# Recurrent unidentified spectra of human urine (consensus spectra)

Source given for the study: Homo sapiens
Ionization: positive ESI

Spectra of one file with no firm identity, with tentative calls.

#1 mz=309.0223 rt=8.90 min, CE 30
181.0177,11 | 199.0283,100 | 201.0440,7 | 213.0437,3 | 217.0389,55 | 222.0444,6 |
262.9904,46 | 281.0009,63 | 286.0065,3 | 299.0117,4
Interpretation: Reads as calcium adduct ion (CaC11H13N2O4S+).

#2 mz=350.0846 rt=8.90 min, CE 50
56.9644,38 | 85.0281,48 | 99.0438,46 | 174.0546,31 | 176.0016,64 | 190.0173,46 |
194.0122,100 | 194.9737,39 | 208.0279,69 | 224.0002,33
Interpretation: The ion is C14H17NNaO8+. This scan alone may not settle the call. Much of the strong signal is not assigned to this ion.

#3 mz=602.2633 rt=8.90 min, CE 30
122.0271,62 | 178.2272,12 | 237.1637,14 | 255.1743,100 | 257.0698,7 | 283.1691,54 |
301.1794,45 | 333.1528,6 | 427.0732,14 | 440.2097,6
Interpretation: Best ion formula, uncertain: C28H44NO11S+.
Peak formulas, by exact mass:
- 122.0271 = C3H8NO2S+
- 237.1637 = C18H21+
- 255.1743 = C18H23O+
- 257.0698 = C8H17O7S+
- 283.1691 = C19H23O2+
- 301.1794 = C19H25O3+
- 333.1528 = C19H25O3S+
- 440.2097 = C22H34NO6S+
